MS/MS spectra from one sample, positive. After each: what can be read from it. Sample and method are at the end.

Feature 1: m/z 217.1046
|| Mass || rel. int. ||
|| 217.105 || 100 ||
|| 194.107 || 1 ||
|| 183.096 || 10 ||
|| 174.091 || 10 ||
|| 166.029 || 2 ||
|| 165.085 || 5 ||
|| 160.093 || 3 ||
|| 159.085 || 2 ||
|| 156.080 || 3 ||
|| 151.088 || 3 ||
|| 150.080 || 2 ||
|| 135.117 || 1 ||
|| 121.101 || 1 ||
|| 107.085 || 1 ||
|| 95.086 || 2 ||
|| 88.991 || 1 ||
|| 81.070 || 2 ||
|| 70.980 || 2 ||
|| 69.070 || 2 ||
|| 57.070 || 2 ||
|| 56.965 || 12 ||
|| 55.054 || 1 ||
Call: By mass alone: 107.085 C8H11+, 81.070 C6H9+, 57.070 C4H9+, 55.054 C4H7+. Retention time: 304 s.

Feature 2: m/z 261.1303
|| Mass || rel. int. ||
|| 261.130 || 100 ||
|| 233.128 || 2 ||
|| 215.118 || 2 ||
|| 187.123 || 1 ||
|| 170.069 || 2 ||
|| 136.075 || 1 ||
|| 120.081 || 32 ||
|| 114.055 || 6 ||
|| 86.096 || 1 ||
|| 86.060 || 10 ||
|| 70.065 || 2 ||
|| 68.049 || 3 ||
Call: By mass alone: 120.081 C8H10N+, 114.055 C5H8NO2+, 86.060 C4H8NO+, 68.049 C4H6N+. Possible markers: 120.081 (phenylalanine immonium). Retention time: 316 s.

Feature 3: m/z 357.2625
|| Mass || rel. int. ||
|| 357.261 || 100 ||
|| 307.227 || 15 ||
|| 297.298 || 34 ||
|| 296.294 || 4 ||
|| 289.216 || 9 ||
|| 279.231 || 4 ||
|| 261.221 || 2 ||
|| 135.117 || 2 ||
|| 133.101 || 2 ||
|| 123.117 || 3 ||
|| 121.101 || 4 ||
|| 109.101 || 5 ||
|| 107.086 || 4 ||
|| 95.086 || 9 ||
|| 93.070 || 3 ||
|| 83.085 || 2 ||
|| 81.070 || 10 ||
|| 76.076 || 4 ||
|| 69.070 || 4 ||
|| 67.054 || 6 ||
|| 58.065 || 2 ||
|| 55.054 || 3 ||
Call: By mass alone: 135.117 C10H15+, 133.101 C10H13+, 123.117 C9H15+, 109.101 C8H13+, 107.086 C8H11+, 95.086 C7H11+, 93.070 C7H9+, 83.085 C6H11+, 81.070 C6H9+, 76.076 C3H10NO+, 69.070 C5H9+, 67.054 C5H7+, 58.065 C3H8N+, 55.054 C4H7+. Retention time: 321 s.

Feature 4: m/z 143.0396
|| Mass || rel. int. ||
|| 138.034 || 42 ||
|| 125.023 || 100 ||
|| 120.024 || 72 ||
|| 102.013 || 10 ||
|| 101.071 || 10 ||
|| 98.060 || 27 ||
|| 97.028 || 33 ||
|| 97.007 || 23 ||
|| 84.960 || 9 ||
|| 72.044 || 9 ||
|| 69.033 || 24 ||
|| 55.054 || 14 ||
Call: By mass alone: 98.060 C5H8NO+, 72.044 C3H6NO+, 69.033 C4H5O+. Retention time: 325 s.

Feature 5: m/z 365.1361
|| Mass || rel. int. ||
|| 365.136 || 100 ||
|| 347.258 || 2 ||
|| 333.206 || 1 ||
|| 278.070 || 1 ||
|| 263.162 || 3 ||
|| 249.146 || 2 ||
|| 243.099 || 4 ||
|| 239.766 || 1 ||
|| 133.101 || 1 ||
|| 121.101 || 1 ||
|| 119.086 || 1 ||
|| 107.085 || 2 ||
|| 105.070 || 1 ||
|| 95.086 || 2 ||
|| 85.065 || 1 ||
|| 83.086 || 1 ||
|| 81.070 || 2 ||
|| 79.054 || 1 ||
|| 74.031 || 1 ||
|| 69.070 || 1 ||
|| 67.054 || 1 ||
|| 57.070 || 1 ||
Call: Ion formula probably C20H22NaO5+. (p = 0.55). Retention time: 328 s.
Assigned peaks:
  57.070 C4H9+
  67.054 C5H7+
  69.070 C5H9+
  79.054 C6H7+
  81.070 C6H9+
  83.086 C6H11+
  85.065 C5H9O+
  95.086 C7H11+
  105.070 C8H9+
  107.085 C8H11+
  119.086 C9H11+
  133.101 C10H13+
  243.099 C13H16NaO3+ loss of C7H6O2
  365.136 C20H22NaO5+ (precursor)

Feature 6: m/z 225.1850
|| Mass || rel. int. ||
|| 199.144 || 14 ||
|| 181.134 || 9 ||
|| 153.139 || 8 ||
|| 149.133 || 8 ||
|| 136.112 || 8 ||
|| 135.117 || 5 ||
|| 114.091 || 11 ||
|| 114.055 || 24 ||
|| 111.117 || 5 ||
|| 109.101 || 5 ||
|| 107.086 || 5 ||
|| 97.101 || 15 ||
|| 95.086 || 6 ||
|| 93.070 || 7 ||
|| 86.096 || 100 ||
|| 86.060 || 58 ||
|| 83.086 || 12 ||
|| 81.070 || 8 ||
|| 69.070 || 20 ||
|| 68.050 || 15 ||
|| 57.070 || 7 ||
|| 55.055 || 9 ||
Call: By mass alone: 153.139 C9H17N2+, 149.133 C11H17+, 135.117 C10H15+, 111.117 C8H15+, 107.086 C8H11+, 97.101 C7H13+, 95.086 C7H11+, 93.070 C7H9+, 83.086 C6H11+, 81.070 C6H9+, 69.070 C5H9+, 57.070 C4H9+, 55.055 C4H7+. Retention time: 331 s.

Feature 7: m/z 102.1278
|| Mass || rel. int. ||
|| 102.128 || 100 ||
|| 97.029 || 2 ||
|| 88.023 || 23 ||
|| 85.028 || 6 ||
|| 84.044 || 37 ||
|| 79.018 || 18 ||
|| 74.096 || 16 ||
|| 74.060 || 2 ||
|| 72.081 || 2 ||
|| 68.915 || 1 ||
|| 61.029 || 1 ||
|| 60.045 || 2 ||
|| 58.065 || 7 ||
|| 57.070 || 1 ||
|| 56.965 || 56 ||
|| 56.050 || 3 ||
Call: C6H16N+; most likely C6H15N as [M+H]+. No structure assigned. Retention time: 340 s.

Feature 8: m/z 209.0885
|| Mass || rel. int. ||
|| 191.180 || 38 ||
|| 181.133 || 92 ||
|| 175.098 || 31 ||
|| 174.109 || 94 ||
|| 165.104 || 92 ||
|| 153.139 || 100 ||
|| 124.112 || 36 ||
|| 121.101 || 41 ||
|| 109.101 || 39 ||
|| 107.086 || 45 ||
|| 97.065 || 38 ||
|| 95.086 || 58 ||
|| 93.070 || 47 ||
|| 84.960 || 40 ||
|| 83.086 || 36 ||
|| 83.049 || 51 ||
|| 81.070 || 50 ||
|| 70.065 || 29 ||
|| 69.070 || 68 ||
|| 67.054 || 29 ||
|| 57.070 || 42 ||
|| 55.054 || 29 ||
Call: By mass alone: 97.065 C6H9O+, 83.086 C6H11+, 83.049 C5H7O+, 81.070 C6H9+, 70.065 C4H8N+, 69.070 C5H9+, 67.054 C5H7+, 57.070 C4H9+, 55.054 C4H7+. Possible markers: 70.065 (proline immonium). Retention time: 353 s.

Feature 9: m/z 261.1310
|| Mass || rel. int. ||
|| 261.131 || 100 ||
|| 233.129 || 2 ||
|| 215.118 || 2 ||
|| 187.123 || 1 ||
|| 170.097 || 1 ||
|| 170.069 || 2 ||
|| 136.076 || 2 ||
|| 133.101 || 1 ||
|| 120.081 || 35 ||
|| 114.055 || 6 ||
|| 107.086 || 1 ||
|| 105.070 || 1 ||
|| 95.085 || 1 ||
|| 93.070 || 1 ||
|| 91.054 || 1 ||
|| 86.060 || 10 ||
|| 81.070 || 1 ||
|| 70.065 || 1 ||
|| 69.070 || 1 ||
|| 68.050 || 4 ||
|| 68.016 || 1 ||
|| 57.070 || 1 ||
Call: By mass alone: 136.076 C8H10NO+, 120.081 C8H10N+, 114.055 C5H8NO2+, 86.060 C4H8NO+, 68.050 C4H6N+. Possible markers: 120.081 (phenylalanine immonium). Retention time: 378 s.

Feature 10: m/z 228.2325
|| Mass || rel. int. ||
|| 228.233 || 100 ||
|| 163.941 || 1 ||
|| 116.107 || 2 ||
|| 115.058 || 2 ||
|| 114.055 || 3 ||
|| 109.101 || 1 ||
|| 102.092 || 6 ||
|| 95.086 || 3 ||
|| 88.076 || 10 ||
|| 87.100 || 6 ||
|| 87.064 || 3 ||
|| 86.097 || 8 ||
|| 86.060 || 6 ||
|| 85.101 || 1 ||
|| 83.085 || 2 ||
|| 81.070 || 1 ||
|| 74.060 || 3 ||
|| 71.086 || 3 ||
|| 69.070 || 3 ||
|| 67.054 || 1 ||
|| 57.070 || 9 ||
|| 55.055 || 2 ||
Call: [M+H]+ of C14H29NO; probably Tetradecanamide, CCCCCCCCCCCCCC(N)=O or a near isomer. (p = 0.82). Retention time: 389 s.
Candidates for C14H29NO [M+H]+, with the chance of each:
  Tetradecanamide, CCCCCCCCCCCCCC(N)=O (0.40)
  something else (0.60)
Assigned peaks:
  55.055 C4H7+ loss of C10H23NO
  57.070 C4H9+ loss of C10H21NO
  67.054 C5H7+ loss of C9H23NO
  69.070 C5H9+ loss of C9H21NO
  71.086 C5H11+ loss of C9H19NO
  74.060 C3H8NO+ loss of C11H22
  81.070 C6H9+ loss of C8H21NO
  83.085 C6H11+ loss of C8H19NO
  85.101 C6H13+ loss of C8H17NO
  86.060 C4H8NO+ loss of C10H22
  86.097 C5H12N+ loss of C9H18O
  88.076 C4H10NO+ loss of C10H20
  95.086 C7H11+ loss of C7H19NO
  102.092 C5H12NO+ loss of C9H18
  109.101 C8H13+ loss of C6H17NO
  116.107 C6H14NO+ loss of C8H16
  228.233 C14H30NO+ (precursor)

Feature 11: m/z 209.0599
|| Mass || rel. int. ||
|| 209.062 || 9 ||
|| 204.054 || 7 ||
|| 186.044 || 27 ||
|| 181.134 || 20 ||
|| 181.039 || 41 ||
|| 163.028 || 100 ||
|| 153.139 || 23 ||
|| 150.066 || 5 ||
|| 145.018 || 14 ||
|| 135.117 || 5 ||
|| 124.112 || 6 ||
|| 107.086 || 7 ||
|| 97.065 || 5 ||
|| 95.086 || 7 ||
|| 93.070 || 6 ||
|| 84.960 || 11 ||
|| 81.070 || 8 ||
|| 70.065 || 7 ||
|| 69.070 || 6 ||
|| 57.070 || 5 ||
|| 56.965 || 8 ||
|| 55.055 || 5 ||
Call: By mass alone: 70.065 C4H8N+, 69.070 C5H9+, 57.070 C4H9+. Retention time: 394 s.

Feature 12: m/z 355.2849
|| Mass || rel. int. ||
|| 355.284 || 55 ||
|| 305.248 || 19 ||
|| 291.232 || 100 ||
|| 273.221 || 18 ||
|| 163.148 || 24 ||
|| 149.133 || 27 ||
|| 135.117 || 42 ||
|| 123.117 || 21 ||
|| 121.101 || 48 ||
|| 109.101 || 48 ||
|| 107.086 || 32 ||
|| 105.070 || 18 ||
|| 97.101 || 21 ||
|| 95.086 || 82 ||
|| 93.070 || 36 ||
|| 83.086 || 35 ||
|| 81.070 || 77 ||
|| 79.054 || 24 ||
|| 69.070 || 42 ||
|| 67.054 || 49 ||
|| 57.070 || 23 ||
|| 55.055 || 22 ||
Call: C21H39O4+; most likely C21H38O4 as [M+H]+. No structure assigned. (p = 0.92). Retention time: 396 s.
Assigned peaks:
  55.055 C4H7+
  57.070 C4H9+
  67.054 C5H7+
  69.070 C5H9+
  79.054 C6H7+
  81.070 C6H9+
  83.086 C6H11+
  93.070 C7H9+
  95.086 C7H11+
  97.101 C7H13+
  105.070 C8H9+
  107.086 C8H11+
  109.101 C8H13+
  123.117 C9H15+
  135.117 C10H15+
  149.133 C11H17+
  163.148 C12H19+ loss of C9H20O4
  273.221 C19H29O+ loss of C2H10O3
  291.232 C19H31O2+ loss of C2H8O2
  305.248 C20H33O2+ loss of CH6O2
  355.284 C21H39O4+ (precursor)

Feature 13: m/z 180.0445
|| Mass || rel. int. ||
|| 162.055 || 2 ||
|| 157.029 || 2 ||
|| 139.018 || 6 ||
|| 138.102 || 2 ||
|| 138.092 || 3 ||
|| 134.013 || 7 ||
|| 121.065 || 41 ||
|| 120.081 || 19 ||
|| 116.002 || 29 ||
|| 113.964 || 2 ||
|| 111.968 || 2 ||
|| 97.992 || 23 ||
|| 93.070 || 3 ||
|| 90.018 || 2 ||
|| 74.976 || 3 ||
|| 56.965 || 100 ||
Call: Reads as calcium adduct ion (CaC6H10N3O+). (p = 0.77). Retention time: 406 s.

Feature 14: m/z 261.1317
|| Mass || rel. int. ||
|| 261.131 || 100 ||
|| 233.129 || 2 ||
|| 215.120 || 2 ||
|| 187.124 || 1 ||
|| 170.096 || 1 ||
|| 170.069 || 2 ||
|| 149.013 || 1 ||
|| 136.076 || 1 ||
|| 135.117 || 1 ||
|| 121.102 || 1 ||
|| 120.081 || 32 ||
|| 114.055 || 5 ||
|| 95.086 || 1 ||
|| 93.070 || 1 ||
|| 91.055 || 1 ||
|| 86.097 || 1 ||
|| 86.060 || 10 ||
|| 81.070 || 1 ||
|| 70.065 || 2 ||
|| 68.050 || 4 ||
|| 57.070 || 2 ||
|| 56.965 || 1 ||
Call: By mass alone: 120.081 C8H10N+, 114.055 C5H8NO2+, 86.060 C4H8NO+, 70.065 C4H8N+, 68.050 C4H6N+, 57.070 C4H9+. Possible markers: 120.081 (phenylalanine immonium). Retention time: 417 s.

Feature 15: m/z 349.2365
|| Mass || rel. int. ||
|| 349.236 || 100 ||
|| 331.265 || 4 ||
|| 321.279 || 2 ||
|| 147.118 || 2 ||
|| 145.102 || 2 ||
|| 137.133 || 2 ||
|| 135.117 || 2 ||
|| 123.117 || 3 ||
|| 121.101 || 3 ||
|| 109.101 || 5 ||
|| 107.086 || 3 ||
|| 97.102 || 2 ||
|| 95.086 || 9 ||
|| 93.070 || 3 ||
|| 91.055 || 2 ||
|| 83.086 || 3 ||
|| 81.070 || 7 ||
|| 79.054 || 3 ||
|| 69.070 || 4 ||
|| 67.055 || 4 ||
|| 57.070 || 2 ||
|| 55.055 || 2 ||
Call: C19H34NaO4+; most likely C19H34O4 as [M+Na]+. No structure assigned. (p = 0.72). Retention time: 424 s.
Assigned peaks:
  55.055 C4H7+
  57.070 C4H9+
  67.055 C5H7+
  69.070 C5H9+
  79.054 C6H7+
  81.070 C6H9+
  83.086 C6H11+
  91.055 C7H7+
  93.070 C7H9+
  95.086 C7H11+
  97.102 C7H13+
  107.086 C8H11+
  109.101 C8H13+
  123.117 C9H15+
  135.117 C10H15+
  137.133 C10H17+
  145.102 C11H13+
  147.118 C11H15+
  349.236 C19H34NaO4+ (precursor)

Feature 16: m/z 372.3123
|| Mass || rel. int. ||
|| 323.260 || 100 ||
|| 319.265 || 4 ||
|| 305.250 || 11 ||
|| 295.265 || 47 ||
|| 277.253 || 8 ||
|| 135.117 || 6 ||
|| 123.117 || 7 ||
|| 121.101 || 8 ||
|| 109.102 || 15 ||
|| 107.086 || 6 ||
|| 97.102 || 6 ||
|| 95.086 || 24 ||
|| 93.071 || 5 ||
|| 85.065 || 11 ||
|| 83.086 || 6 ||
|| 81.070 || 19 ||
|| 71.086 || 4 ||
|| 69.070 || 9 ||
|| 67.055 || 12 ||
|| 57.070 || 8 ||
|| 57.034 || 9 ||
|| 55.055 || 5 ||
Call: C21H42NO4+; most likely C21H38O4 as [M+NH4]+. No structure assigned. (p = 0.98). Retention time: 430 s.
Assigned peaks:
  55.055 C4H7+
  57.034 C3H5O+
  57.070 C4H9+
  67.055 C5H7+
  69.070 C5H9+
  71.086 C5H11+
  81.070 C6H9+
  83.086 C6H11+
  85.065 C5H9O+
  93.071 C7H9+
  95.086 C7H11+
  97.102 C7H13+
  107.086 C8H11+
  109.102 C8H13+
  123.117 C9H15+
  135.117 C10H15+
  277.253 C19H33O+ loss of C2H9NO3
  295.265 C19H35O2+ loss of C2H7NO2
  319.265 C21H35O2+ loss of 2 H2O + NH3

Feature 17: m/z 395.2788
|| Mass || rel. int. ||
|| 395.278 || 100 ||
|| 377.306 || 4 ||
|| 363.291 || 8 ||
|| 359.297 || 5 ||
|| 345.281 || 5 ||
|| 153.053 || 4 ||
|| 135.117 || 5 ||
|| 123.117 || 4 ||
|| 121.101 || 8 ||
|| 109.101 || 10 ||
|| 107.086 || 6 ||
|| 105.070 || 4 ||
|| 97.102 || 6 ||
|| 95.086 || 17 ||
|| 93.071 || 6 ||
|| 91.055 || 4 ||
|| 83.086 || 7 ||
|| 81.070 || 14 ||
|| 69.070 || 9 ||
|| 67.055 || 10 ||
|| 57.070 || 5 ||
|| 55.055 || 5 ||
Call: Ion formula probably C23H39O5+. Another ion of the same compound would help confirm this. (p = 0.59). Retention time: 444 s.
Assigned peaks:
  55.055 C4H7+
  57.070 C4H9+
  67.055 C5H7+
  69.070 C5H9+
  81.070 C6H9+
  83.086 C6H11+
  91.055 C7H7+
  93.071 C7H9+
  95.086 C7H11+
  97.102 C7H13+
  105.070 C8H9+
  107.086 C8H11+
  109.101 C8H13+
  123.117 C9H15+
  135.117 C10H15+
  395.278 C23H39O5+ (precursor)

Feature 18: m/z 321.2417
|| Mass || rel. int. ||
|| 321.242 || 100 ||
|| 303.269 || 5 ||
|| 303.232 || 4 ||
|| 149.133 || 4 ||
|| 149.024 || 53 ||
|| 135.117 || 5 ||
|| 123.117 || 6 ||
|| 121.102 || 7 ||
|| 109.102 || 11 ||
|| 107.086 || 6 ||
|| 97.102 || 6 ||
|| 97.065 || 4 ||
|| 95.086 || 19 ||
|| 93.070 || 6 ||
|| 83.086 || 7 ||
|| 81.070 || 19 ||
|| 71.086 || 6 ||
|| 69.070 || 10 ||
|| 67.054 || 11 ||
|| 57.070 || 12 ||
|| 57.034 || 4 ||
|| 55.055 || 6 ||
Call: Composition C20H33O3+; not identified further. (p = 0.94). Retention time: 449 s.
Assigned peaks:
  55.055 C4H7+
  57.034 C3H5O+
  57.070 C4H9+
  67.054 C5H7+
  69.070 C5H9+
  71.086 C5H11+
  81.070 C6H9+
  83.086 C6H11+
  93.070 C7H9+
  95.086 C7H11+
  97.065 C6H9O+
  97.102 C7H13+
  107.086 C8H11+
  109.102 C8H13+
  123.117 C9H15+ loss of C11H18O3
  135.117 C10H15+ loss of C10H18O3
  149.133 C11H17+ loss of C9H16O3
  303.232 C20H31O2+ loss of H2O
  321.242 C20H33O3+ (precursor)

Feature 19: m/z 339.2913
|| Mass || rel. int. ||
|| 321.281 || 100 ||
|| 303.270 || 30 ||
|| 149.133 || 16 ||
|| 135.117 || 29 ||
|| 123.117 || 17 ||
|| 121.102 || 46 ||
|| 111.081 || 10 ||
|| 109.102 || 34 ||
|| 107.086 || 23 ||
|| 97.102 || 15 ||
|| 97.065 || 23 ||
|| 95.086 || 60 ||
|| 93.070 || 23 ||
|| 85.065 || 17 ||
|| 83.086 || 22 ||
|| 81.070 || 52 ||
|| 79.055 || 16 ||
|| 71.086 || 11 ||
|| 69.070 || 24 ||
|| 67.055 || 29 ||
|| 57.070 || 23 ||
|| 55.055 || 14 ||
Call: Composition C21H39O3+; not identified further. Likely class: Fatty Acyls. (p = 1.00). Retention time: 457 s.
Assigned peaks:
  55.055 C4H7+
  57.070 C4H9+
  67.055 C5H7+
  69.070 C5H9+
  71.086 C5H11+
  79.055 C6H7+
  81.070 C6H9+
  83.086 C6H11+
  85.065 C5H9O+
  93.070 C7H9+
  95.086 C7H11+
  97.065 C6H9O+
  97.102 C7H13+
  107.086 C8H11+
  109.102 C8H13+
  111.081 C7H11O+
  123.117 C9H15+
  135.117 C10H15+
  149.133 C11H17+ loss of C10H22O3
  303.270 C21H35O+ loss of 2 H2O

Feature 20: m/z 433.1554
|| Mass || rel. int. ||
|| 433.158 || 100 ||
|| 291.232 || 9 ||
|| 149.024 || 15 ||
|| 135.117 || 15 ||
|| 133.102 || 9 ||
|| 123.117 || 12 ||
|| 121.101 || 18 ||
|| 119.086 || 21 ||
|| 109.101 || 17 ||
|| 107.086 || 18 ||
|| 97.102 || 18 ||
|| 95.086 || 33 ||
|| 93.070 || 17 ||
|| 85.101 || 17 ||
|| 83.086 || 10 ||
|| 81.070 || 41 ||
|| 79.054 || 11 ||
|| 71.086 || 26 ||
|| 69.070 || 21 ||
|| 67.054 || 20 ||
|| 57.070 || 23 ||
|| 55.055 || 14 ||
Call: Ion formula probably C24H27NaO4P+. Another ion of the same compound would help confirm this. (p = 0.69). Retention time: 473 s.
Assigned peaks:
  55.055 C4H7+
  57.070 C4H9+
  67.054 C5H7+
  69.070 C5H9+
  71.086 C5H11+
  79.054 C6H7+
  81.070 C6H9+
  83.086 C6H11+
  85.101 C6H13+
  93.070 C7H9+
  95.086 C7H11+
  97.102 C7H13+
  107.086 C8H11+
  109.101 C8H13+
  119.086 C9H11+
  123.117 C9H15+
  133.102 C10H13+
  135.117 C10H15+
  433.158 C24H27NaO4P+ (precursor)

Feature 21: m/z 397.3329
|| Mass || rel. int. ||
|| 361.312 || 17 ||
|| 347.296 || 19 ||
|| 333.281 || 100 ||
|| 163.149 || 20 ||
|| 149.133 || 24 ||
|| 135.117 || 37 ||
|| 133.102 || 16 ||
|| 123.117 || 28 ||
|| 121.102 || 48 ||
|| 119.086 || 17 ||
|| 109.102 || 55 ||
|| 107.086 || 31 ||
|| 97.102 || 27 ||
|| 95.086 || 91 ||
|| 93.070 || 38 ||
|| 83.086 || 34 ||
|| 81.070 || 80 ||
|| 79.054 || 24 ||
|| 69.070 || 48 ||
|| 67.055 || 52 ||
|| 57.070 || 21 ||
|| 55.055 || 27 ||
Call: C24H45O4+; most likely C24H44O4 as [M+H]+. No structure assigned. Likely class: Fatty Acyls. (p = 0.89). Retention time: 480 s.
Candidates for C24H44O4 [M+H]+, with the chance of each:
  dimethyl (E)-docos-11-enedioate, COC(=O)CCCCCCCCCC=CCCCCCCCCCC(=O)OC (0.44)
  something else (0.56)
Assigned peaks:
  55.055 C4H7+
  57.070 C4H9+
  67.055 C5H7+
  69.070 C5H9+
  79.054 C6H7+
  81.070 C6H9+
  83.086 C6H11+
  93.070 C7H9+
  95.086 C7H11+
  97.102 C7H13+
  107.086 C8H11+
  109.102 C8H13+
  119.086 C9H11+
  123.117 C9H15+
  133.102 C10H13+
  135.117 C10H15+
  149.133 C11H17+
  163.149 C12H19+
  333.281 C22H37O2+ loss of C2H8O2
  347.296 C23H39O2+ loss of CH6O2
  361.312 C24H41O2+ loss of 2 H2O

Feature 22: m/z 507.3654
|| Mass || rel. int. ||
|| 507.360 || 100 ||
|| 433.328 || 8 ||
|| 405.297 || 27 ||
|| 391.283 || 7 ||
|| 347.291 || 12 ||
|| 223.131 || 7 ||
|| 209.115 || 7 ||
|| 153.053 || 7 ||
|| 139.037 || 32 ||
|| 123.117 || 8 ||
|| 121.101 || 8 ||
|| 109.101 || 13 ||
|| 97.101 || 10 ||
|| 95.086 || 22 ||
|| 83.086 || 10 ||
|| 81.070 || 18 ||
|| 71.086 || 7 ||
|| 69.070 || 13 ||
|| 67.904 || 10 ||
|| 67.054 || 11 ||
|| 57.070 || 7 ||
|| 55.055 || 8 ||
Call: By mass alone: 123.117 C9H15+, 109.101 C8H13+, 97.101 C7H13+, 95.086 C7H11+, 83.086 C6H11+, 81.070 C6H9+, 71.086 C5H11+, 69.070 C5H9+, 67.054 C5H7+, 57.070 C4H9+, 55.055 C4H7+. Formula candidates: C28H52NaO6+ (95% of fragment height). Retention time: 535 s.

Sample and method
Source given for the study: community of bacterial strains
Mass spectrometer: Q Exactive Plus
Medium: marine broth
Extract: ethyl acetate
Setting: sponge inner cup
Method: Q Exactive Plus, C18, positive mode
Material: bacterial culture ethyl acetate extract
Dataset: 18 Bacterial Strains Cliona Patera 03092020
